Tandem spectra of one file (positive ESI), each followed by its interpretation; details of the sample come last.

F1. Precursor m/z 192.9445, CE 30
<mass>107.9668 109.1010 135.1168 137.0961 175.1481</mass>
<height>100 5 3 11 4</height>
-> No confident formula. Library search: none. RT = 1102 s

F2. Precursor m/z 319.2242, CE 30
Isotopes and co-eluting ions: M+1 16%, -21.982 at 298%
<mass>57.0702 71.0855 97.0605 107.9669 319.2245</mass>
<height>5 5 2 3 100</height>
<ann>"C4H9+" "C5H11+" "" "" "C18H32NaO3+ precursor"</ann>
-> Probably FA 18:2;O, C18H32O3, as [M+Na]+. Another ion of the same compound would help confirm this. Estimated probability 0.70. RT = 1114 s

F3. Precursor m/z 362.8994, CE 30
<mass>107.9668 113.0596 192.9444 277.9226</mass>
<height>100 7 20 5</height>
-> Probably not a sample metabolite as such: salt cluster ion, N4O12Na5+. Estimated probability 0.97. RT = 1089 s

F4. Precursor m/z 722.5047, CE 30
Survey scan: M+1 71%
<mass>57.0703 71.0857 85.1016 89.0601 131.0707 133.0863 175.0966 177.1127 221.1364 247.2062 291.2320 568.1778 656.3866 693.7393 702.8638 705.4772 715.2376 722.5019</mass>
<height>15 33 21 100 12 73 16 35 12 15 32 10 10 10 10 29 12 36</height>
<ann>"C4H9+" "C5H11+" "C6H13+" "C4H9O2+" "C6H11O3+" "C6H13O3+" "C8H15O4+" "C8H17O4+" "" "C17H27O+" "C19H31O2+" "" "" "" "" "C37H69O12+ (NH3 lost)" "" "C37H72NO12+ precursor"</ann>
-> Tentatively CCCCCCCCCc1ccc(OCCOCCOCCOCCOCCOCCOCCOCCOCCOCCOCCO)cc1 or a related isomer (C37H68O12, [M+NH4]+). Class: Phenol ethers. Estimated probability 0.52. RT = 1114 s.
Ranked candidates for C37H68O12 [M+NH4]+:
  CCCCCCCCCc1ccc(OCCOCCOCCOCCOCCOCCOCCOCCOCCOCCOCCO)cc1 (0.37)
  CCCCCCC(C)(C)c1ccc(OCCOCCOCCOCCOCCOCCOCCOCCOCCOCCOCCO)cc1 (0.11)
  CCC(C)CCC(CC)c1ccc(OCCOCCOCCOCCOCCOCCOCCOCCOCCOCCOCCO)cc1 (0.06)
  other (0.46)

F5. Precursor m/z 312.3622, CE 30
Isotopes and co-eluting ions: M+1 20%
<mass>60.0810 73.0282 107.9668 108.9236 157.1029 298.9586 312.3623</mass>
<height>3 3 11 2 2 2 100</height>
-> Small ions: 73.0282 C3H5O2+, 60.0810 C3H10N+. No confident formula. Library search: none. RT = 1116 s

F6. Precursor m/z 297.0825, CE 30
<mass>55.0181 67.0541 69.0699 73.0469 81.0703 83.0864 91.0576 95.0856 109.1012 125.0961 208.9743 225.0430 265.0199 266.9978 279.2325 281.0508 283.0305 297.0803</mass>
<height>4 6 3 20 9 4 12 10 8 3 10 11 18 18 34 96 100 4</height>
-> Small ions: 95.0856 C7H11+, 81.0703 C6H9+, 67.0541 C5H7+. No confident formula. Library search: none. RT = 1101 s

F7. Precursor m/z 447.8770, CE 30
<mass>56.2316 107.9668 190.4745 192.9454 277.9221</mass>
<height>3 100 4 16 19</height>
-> Probably not a sample metabolite as such: salt cluster ion, N5O15Na6+. Estimated probability 0.84. RT = 1113 s

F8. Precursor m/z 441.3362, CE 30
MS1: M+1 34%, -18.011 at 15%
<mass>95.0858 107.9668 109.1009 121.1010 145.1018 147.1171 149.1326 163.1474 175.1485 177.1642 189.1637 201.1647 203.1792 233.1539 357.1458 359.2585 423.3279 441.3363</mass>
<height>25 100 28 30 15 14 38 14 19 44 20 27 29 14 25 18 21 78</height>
<ann>"C7H11+" "" "C8H13+" "C9H13+" "C11H13+" "C11H15+" "C11H17+" "C12H19+" "C13H19+" "C13H21+" "C14H21+" "C15H21+" "C15H23+" "C15H21O2+" "" "C23H35O3+ (C6H10 lost)" "" "C29H45O3+ precursor"</ann>
-> Ion formula probably C29H45O3+. Estimated probability 0.58. RT = 1085 s

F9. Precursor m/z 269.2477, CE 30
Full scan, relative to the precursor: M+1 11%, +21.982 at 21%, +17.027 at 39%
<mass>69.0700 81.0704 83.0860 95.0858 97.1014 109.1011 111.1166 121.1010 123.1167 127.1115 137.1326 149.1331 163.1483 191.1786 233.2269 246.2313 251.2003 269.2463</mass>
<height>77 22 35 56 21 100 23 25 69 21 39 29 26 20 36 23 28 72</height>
<ann>"C5H9+" "C6H9+" "C6H11+" "C7H11+" "C7H13+" "C8H13+" "C8H15+" "C9H13+" "C9H15+" "C8H15O+" "C10H17+" "" "" "C14H23+ (C3H10O2 lost)" "C17H29+ (2 H2O lost)" "" "" "C17H33O2+ precursor"</ann>
-> C17H33O2+; most likely C17H32O2 as [M+H]+. No structure assigned. Estimated probability 0.85. RT = 1085 s.
Ranked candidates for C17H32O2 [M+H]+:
  CC(O)CC1C(C)(O)CCC2C(C)(C)CCCC21C (0.16)
  other (0.84)

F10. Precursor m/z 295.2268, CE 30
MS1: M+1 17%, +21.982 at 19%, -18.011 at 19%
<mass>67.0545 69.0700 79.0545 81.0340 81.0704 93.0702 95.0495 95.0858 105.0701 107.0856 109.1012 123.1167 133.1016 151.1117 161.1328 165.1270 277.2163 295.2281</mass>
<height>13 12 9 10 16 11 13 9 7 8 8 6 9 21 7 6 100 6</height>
<ann>"C5H7+" "C5H9+" "C6H7+" "C5H5O+" "C6H9+" "C7H9+" "C6H7O+" "C7H11+" "C8H9+" "C8H11+" "C8H13+" "C9H15+" "C10H13+" "C10H15O+" "C12H17+" "C11H17O+" "C18H29O2+ (H2O lost)" "C18H31O3+ precursor"</ann>
-> C18H31O3+; most likely C18H30O3 as [M+H]+. No structure assigned. Class: Fatty Acyls. Estimated probability 0.98. RT = 1078 s

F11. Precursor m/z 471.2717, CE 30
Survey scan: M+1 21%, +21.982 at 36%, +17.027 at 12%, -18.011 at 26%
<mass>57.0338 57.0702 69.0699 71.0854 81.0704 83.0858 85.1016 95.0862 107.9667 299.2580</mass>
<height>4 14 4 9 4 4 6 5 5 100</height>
<ann>"" "C4H9+" "" "C5H11+" "" "" "C6H13+" "C7H11+" "" "C18H35O3+"</ann>
-> Probably LPG 15:0, C21H43O9P, as [M+H]+. Estimated probability 0.79. RT = 1081 s

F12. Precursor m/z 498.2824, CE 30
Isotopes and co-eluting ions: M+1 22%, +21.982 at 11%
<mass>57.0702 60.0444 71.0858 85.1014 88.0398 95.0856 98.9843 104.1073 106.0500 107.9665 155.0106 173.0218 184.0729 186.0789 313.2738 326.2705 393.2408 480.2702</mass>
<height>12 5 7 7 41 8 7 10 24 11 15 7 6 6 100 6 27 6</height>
<ann>"C4H9+" "C2H6NO+" "C5H11+" "C6H13+" "C3H6NO2+" "C7H11+" "H4O4P+" "C5H14NO+" "C3H8NO3+" "" "C3H8O5P+" "C3H10O6P+" "C5H15NO4P+" "" "C19H37O3+" "" "C19H38O6P+" ""</ann>
-> Tentatively the lipid LPS 16:0 (C22H44NO9P, [M+H]+). Estimated probability 0.60. RT = 1087 s

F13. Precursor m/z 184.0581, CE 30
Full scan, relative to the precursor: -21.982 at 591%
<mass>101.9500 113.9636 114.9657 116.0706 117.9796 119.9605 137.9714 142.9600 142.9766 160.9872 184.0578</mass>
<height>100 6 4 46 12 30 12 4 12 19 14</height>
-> Reads as inorganic or metal-containing ion. Estimated probability 0.80. RT = 1115 s

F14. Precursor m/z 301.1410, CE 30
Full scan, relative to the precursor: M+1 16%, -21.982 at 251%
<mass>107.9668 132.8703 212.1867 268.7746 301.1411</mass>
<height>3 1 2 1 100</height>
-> Ion formula probably C16H22NaO4+. A better scan would help confirm this. RT = 1094 s

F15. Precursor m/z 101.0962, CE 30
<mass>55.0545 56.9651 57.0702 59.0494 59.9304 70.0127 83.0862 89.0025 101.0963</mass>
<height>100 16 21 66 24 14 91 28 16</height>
<ann>"C4H7+ (C2H6O lost)" "" "C4H9+ (C2H4O lost)" "C3H7O+ (C3H6 lost)" "" "" "C6H11+ (H2O lost)" "" "C6H13O+ precursor"</ann>
-> C6H13O+; most likely C6H12O as [M+H]+. No structure assigned. Estimated probability 0.90. The spectrum may be mixed. RT = 1104 s.
Ranked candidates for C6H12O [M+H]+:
  Methyl isobutyl ketone, CC(=O)CC(C)C (0.34)
  3-Hexen-1-ol, CCC=CCCO (0.03)
  Ethyl isopropyl ketone, CCC(=O)C(C)C (0.03)
  other (0.60)

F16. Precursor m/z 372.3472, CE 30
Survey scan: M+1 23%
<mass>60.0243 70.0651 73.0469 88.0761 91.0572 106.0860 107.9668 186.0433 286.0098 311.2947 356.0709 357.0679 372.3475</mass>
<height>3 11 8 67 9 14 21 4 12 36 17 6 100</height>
<ann>"" "C4H8N+" "" "C4H10NO+" "" "C4H12NO2+" "" "" "" "C20H39O2+ (C2H7NO lost)" "" "" "C22H46NO3+ precursor"</ann>
-> Ion formula probably C22H46NO3+. The call may need more than this one scan. Estimated probability 0.82. RT = 1103 s.
Ranked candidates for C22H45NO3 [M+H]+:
  N,N-bis(2-hydroxyethyl)octadec-9-en-1-amine oxide, CCCCCCCCC=CCCCCCCCC[N+]([O-])(CCO)CCO (0.41)
  other (0.59)

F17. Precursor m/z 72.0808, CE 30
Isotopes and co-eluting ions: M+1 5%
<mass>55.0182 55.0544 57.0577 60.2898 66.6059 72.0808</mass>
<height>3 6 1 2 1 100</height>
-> Composition C4H10N+; not identified further. May be an in-source fragment. RT = 1080 s

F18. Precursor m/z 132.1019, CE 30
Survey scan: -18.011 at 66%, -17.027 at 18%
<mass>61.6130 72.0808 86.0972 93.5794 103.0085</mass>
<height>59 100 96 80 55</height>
<ann>"" "C4H10N+ (C2H4O2 lost)" "C5H12N+ (CH2O2 lost)" "" ""</ann>
-> C6H14NO2+; most likely C6H13NO2 as [M+H]+. No structure assigned. Class: Carboxylic acids and derivatives. Estimated probability 0.78. RT = 1097 s.
Ranked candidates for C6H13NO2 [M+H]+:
  Isoleucine, CCC(C)C(N)C(=O)O (0.25)
  3-Aminocaproic acid, CCCC(N)CC(=O)O (0.04)
  Norleucine, CCCCC(N)C(=O)O (0.04)
  other (0.67)

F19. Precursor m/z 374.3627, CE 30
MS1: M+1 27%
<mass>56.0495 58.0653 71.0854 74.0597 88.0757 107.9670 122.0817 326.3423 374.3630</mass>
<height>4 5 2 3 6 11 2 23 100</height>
<ann>"C3H6N+" "C3H8N+" "C5H11+" "C3H8NO+" "C4H10NO+" "" "C4H12NO3+" "C21H44NO+ (CH4O2 lost)" "C22H48NO3+ precursor"</ann>
-> Tentatively N,N-bis(2-hydroxyethyl)octadecan-1-amine oxide, CCCCCCCCCCCCCCCCCC[N+]([O-])(CCO)CCO or a related isomer (C22H47NO3, [M+H]+). Estimated probability 0.56. RT = 1089 s.
Ranked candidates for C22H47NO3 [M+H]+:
  N,N-bis(2-hydroxyethyl)octadecan-1-amine oxide, CCCCCCCCCCCCCCCCCC[N+]([O-])(CCO)CCO (0.56)
  other (0.44)

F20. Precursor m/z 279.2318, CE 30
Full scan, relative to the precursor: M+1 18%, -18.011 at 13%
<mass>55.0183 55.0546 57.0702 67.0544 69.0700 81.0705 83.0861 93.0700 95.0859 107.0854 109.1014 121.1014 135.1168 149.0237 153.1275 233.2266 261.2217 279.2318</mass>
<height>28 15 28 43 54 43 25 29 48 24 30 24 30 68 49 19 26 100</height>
<ann>"C3H3O+" "C4H7+" "C4H9+" "C5H7+" "C5H9+" "C6H9+" "C6H11+" "C7H9+" "C7H11+" "C8H11+" "C8H13+" "C9H13+" "C10H15+" "" "C10H17O+" "C17H29+ (CH2O2 lost)" "C18H29O+ (H2O lost)" "C18H31O2+ precursor"</ann>
-> Composition C18H31O2+; not identified further. Class: Fatty Acyls. Estimated probability 1.00. RT = 1112 s

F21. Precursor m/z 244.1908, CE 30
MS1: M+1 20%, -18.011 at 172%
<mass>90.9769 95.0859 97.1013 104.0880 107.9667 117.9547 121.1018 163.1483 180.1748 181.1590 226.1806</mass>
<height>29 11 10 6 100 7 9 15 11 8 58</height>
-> C13H26NO3+; most likely C13H25NO3 as [M+H]+. No structure assigned. Some main peaks are unassigned, so the spectrum may be mixed. RT = 1109 s

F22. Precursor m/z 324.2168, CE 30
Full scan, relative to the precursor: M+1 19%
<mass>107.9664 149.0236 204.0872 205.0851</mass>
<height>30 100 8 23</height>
<ann>"" "C8H5O3+" "" ""</ann>
-> Ion formula probably C18H30NO4+. Class: Benzene and substituted derivatives. Estimated probability 0.83. RT = 1095 s

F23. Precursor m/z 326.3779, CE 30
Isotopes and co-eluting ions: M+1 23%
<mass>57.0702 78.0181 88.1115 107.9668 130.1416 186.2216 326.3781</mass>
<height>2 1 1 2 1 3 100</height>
<ann>"C4H9+" "" "C5H14N+" "" "" "C12H28N+" "C22H48N+ precursor"</ann>
-> Tentatively Didecyl-dimethylammonium, CCCCCCCCCC[N+](C)(C)CCCCCCCCCC or a related isomer (C22H48N, [M]+). Class: Organonitrogen compounds. Estimated probability 0.61. RT = 1086 s.
Ranked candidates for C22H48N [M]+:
  Didecyl-dimethylammonium, CCCCCCCCCC[N+](C)(C)CCCCCCCCCC (0.61)
  other (0.39)

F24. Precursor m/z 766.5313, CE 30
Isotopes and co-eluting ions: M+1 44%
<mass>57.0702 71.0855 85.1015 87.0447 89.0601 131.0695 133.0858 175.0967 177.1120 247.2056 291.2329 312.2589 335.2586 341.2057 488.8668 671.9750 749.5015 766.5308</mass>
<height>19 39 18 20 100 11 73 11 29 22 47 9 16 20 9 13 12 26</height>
<ann>"C4H9+" "C5H11+" "C6H13+" "C4H7O2+" "C4H9O2+" "C6H11O3+" "C6H13O3+" "C8H15O4+" "C8H17O4+" "C17H27O+" "C19H31O2+" "" "C21H35O3+" "" "" "" "" "C39H76NO13+ precursor"</ann>
-> Tentatively CCCCCCCCCc1ccc(OCCOCCOCCOCCOCCOCCOCCOCCOCCOCCOCCOCCO)cc1 or a related isomer (C39H72O13, [M+NH4]+). Estimated probability 0.53. RT = 1113 s.
Ranked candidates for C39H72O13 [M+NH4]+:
  CCCCCCCCCc1ccc(OCCOCCOCCOCCOCCOCCOCCOCCOCCOCCOCCOCCO)cc1 (0.34)
  CCCCCCC(C)(C)c1ccc(OCCOCCOCCOCCOCCOCCOCCOCCOCCOCCOCCOCCO)cc1 (0.10)
  CCC(C)CCC(CC)c1ccc(OCCOCCOCCOCCOCCOCCOCCOCCOCCOCCOCCOCCO)cc1 (0.06)
  CCCCC(CCCC)c1ccc(OCCOCCOCCOCCOCCOCCOCCOCCOCCOCCOCCOCCO)cc1 (0.03)
  other (0.47)

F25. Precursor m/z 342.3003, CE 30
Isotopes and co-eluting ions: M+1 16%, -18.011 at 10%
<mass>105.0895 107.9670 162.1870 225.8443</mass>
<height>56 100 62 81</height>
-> Ion formula probably C20H40NO3+. RT = 1111 s

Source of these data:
Instrument: Thermo Q Exactive Orbitrap
Run type: pooled QC
Sample metadata: chromatography: Reversed phase; Thermo Hypersil GOLD aQ (100 x 2.1mm,1.9um); material: Feces
Title: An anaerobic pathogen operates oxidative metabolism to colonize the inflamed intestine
